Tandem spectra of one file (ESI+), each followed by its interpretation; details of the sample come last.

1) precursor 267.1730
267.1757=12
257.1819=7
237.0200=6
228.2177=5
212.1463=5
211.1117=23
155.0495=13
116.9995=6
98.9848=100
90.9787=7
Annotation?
Mass differences fit C4H8 to 211.1117. Likely formula C12H27O4P ([M+H]+, ion C12H28O4P+). A better scan would help confirm this. Estimated probability 0.78. Retention time: 351 s.
Structure candidates for C12H27O4P [M+H]+, most likely first: Tributyl phosphate, CCCCOP(=O)(OCCCC)OCCCC, p=0.45 | Triisobutyl phosphate, CC(C)COP(=O)(OCC(C)C)OCC(C)C, p=0.03 | something else, p=0.52

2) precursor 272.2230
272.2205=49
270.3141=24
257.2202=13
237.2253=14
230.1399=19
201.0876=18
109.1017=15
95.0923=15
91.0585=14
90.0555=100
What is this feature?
Ion formula C15H30NO3+; adduct and structure open. Much of the strong signal is not assigned to this ion. Retention time: 351 s.

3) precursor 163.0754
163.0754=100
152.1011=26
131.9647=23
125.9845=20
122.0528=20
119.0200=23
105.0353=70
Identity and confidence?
Ion formula C10H11O2+; adduct and structure open. A better scan would help confirm this. Much of the strong signal is not assigned to this ion. Retention time: 378 s.

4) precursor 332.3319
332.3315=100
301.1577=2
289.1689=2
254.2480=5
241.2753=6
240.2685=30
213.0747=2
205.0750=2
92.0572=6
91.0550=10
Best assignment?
Tentatively Benzyl-dimethyl-tetradecylammonium, CCCCCCCCCCCCCC[N+](C)(C)Cc1ccccc1 or a related isomer (C23H42N, [M]+). Estimated probability 0.61. Retention time: 379 s.
Structure candidates, most likely first: Benzyl-dimethyl-tetradecylammonium, CCCCCCCCCCCCCC[N+](C)(C)Cc1ccccc1 as [M]+, p=0.61 | N-benzylhexadecan-1-amine, CCCCCCCCCCCCCCCCNCc1ccccc1 as [M+H]+, p=0.07 | Piptamine(antibiotic), CCCCCCCCCCCCCCCN(C)Cc1ccccc1 as [M+H]+, p=0.06 | something else, p=0.26

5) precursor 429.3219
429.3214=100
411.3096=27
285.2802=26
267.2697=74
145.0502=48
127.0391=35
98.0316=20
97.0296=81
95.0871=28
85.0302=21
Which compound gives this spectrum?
Mass differences fit C6H10O5 to 267.2697. Ion formula probably C24H45O6+. Estimated probability 0.83. Retention time: 394 s.

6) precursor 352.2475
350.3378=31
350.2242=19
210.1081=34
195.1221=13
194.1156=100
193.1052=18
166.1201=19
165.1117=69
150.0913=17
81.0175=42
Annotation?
Ion formula probably C20H34NO4+. Estimated probability 0.54. Retention time: 399 s.

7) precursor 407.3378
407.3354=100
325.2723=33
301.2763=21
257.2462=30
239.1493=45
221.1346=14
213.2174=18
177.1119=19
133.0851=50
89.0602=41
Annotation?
Tentatively Laureth-5, CCCCCCCCCCCCOCCOCCOCCOCCOCCO or a related isomer (C22H46O6, [M+H]+). Estimated probability 0.61. Retention time: 403 s.
Structure candidates for C22H46O6 [M+H]+, most likely first: Laureth-5, CCCCCCCCCCCCOCCOCCOCCOCCOCCO, p=0.40 | CCCCCCCC(C)CCCOCCOCCOCCOCCOCCO, p=0.05 | CCCCCCC(C)CCCCOCCOCCOCCOCCOCCO, p=0.04 | CCCC(C)CCCCCCCOCCOCCOCCOCCOCCO, p=0.04 | CCCCCC(C)CCCCCOCCOCCOCCOCCOCCO, p=0.04 | something else, p=0.43

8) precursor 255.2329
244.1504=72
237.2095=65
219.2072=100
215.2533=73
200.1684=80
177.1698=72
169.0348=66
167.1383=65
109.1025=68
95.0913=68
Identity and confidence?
Ion formula probably C16H31O2+. Much of the strong signal is not assigned to this ion. Retention time: 445 s.

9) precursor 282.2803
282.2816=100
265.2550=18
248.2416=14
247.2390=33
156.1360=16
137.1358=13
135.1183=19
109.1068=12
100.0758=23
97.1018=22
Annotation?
Mass differences fit NH3 to 265.2550. Probably FA 18:1 amide, C18H35NO, as [M+H]+. Retention time: 447 s.

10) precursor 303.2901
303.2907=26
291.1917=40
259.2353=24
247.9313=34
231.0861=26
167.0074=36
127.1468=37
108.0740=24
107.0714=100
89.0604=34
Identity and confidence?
Ion formula C18H39O3+; adduct and structure open. A better scan would help confirm this. Retention time: 456 s.

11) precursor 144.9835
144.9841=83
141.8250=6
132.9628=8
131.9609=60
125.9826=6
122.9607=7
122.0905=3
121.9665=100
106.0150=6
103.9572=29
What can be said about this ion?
Probably not a sample metabolite as such: chromium adduct ion, CrC2H7NO3+. Estimated probability 0.86. Retention time: 465 s.

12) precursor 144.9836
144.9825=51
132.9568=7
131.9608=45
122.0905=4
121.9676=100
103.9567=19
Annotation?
Probably not a sample metabolite as such: chromium adduct ion, CrC2H7NO3+. Estimated probability 0.86. Retention time: 466 s.

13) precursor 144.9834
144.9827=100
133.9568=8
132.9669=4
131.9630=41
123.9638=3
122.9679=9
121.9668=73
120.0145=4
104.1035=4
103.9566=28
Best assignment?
Ion formula probably C5H2N2NaS+. A better scan would help confirm this. Much of the strong signal is not assigned to this ion. Retention time: 499 s.

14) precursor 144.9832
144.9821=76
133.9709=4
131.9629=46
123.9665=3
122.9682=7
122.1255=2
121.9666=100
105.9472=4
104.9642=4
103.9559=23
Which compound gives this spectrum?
Ion formula probably C5H2N2NaS+. A better scan would help confirm this. Much of the strong signal is not assigned to this ion. Retention time: 502 s.

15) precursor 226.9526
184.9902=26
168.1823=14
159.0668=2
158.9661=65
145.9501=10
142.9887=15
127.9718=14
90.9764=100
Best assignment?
Reads as inorganic or metal-containing ion. Estimated probability 0.80. Retention time: 512 s.

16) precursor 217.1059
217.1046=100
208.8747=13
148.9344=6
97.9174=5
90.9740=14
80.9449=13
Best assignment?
Reads as inorganic or metal-containing ion. A better scan would help confirm this. Estimated probability 0.64. Retention time: 519 s.

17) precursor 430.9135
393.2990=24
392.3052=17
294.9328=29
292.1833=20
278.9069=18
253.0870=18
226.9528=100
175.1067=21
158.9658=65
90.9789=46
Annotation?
Reads as inorganic or metal-containing ion. A better scan would help confirm this. Estimated probability 0.74. Retention time: 521 s.

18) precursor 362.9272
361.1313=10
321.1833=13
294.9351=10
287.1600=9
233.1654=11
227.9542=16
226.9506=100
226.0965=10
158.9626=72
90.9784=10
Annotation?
Reads as inorganic or metal-containing ion. Estimated probability 0.80. Retention time: 521 s.

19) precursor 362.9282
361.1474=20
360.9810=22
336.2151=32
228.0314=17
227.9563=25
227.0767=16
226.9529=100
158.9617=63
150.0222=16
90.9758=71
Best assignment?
Reads as inorganic or metal-containing ion. Estimated probability 0.80. Retention time: 524 s.

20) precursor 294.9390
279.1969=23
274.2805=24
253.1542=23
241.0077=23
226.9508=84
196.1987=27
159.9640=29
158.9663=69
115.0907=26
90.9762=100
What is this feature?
Reads as inorganic or metal-containing ion. Estimated probability 0.80. Retention time: 525 s.

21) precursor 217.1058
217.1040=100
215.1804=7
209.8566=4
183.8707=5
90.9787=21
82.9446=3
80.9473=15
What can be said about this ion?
Reads as inorganic or metal-containing ion. Estimated probability 0.80. Retention time: 526 s.

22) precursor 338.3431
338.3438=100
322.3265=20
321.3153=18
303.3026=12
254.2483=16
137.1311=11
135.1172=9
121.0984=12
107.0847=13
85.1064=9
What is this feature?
Mass differences fit NH3 to 321.3153. Ion formula C22H44NO+; adduct and structure open. Retention time: 527 s.

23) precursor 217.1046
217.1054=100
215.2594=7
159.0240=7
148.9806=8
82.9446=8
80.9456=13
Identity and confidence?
Reads as inorganic or metal-containing ion. A better scan would help confirm this. Estimated probability 0.78. Retention time: 527 s.

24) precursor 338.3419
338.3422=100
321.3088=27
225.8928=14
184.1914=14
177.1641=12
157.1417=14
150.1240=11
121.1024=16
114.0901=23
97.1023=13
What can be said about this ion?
Ion formula C22H44NO+; adduct and structure open. A better scan would help confirm this. Retention time: 530 s.

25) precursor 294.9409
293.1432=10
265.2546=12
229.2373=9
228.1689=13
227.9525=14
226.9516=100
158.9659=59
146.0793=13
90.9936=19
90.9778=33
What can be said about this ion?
Probably not a sample metabolite as such: salt cluster ion, C4O4F6Na3+. Estimated probability 0.97. Retention time: 530 s.

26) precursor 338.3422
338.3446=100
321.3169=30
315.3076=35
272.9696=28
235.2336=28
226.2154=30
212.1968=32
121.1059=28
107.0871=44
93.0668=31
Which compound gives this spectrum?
Mass differences fit NH3 to 321.3169. Ion formula probably C22H44NO+. Much of the strong signal is not assigned to this ion. Retention time: 531 s.

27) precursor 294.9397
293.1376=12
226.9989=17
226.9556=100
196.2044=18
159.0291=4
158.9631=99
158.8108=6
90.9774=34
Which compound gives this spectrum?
Probably not a sample metabolite as such: salt cluster ion, C4O4F6Na3+. Estimated probability 0.97. Retention time: 537 s.

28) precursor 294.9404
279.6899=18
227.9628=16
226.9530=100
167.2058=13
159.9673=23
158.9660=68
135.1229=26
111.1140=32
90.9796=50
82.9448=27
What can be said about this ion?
Reads as inorganic or metal-containing ion. Estimated probability 0.80. Retention time: 544 s.

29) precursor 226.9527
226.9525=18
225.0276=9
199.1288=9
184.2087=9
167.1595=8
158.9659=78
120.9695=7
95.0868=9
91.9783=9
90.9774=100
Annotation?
Probably not a sample metabolite as such: salt cluster ion, C3HO4F3Na3+. Estimated probability 0.97. Retention time: 545 s.

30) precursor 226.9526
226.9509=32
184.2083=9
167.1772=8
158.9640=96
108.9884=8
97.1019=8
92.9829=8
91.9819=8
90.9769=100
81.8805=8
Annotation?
Probably not a sample metabolite as such: salt cluster ion, C3HO4F3Na3+. A better scan would help confirm this. Estimated probability 0.95. Retention time: 547 s.

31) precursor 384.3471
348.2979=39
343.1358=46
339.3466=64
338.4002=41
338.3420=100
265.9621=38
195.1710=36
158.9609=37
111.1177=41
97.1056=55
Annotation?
Mass differences fit CH2O2 to 338.3420. Ion formula C23H46NO3+; adduct and structure open. Retention time: 551 s.

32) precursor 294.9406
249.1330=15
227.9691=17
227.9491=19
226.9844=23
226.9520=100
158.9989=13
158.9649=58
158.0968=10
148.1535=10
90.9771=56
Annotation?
Reads as inorganic or metal-containing ion. Estimated probability 0.80. Retention time: 552 s.

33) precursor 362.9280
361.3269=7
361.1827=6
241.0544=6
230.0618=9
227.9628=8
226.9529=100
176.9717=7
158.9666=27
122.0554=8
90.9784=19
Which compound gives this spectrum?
Reads as inorganic or metal-containing ion. Estimated probability 0.80. Retention time: 554 s.

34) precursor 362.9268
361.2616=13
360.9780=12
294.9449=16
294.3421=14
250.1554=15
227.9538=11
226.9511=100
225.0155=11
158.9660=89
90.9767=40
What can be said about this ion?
Reads as inorganic or metal-containing ion. Estimated probability 0.80. Retention time: 555 s.

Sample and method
Organism: Homo sapiens
Instrument: maXis
Material: hand skin swab
Extract: ethanol-water (1:1)
Time: 4 months after first collection (Time2)
Method: maXis Impact, ESI positive
Title: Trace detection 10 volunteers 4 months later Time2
